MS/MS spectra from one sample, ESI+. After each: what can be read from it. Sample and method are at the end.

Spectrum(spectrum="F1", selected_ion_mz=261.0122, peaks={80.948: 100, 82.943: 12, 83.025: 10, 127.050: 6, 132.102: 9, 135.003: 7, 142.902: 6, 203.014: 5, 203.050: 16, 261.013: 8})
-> Losses from the precursor: C6H12O6 to 80.948. It comes off at 19 s.

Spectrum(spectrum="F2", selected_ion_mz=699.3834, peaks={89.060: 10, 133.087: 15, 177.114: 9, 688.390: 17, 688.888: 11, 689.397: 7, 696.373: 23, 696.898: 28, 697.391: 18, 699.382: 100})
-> Unassigned. It comes off at 134 s.

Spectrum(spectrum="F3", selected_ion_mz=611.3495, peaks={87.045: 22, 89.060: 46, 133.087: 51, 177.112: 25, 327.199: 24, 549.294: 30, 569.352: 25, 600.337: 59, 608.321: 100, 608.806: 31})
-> Unknown. It comes off at 131 s.

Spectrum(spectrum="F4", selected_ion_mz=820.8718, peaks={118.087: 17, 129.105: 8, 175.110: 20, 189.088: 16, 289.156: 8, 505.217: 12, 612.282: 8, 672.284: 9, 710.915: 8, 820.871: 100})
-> No annotation. It comes off at 115 s.

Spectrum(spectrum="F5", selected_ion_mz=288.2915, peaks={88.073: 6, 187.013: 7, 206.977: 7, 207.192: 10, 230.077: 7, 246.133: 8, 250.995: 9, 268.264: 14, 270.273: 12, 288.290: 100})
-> Tentative composition C17H38NO2+. This scan alone may not settle the call. It comes off at 189 s.

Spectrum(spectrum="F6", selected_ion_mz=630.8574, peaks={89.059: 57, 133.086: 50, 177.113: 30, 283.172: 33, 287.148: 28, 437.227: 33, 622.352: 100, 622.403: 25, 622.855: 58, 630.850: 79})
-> Unassigned. It comes off at 131 s.

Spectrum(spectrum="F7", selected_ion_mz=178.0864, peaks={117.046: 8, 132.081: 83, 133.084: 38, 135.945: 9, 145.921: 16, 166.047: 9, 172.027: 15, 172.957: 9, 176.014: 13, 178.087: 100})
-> Composition C10H12NO2+; not identified further. It comes off at 125 s.

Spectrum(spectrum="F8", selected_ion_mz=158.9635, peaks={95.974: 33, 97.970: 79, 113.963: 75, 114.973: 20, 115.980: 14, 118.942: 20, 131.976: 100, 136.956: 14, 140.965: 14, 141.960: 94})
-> Reads as inorganic or metal-containing ion. It comes off at 42 s.

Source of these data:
Species: Mus musculus
Mass spectrometer: Bruker impact HD (Q-TOF)
Preparation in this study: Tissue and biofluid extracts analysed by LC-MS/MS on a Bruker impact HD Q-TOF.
Sample: time: embryonic day 17.5; material: serum; treatment: poly(I:C) (maternal immune stimulation)
Study: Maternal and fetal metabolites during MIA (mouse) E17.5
Keywords: Microbiome, pregnancy, fetomaternal
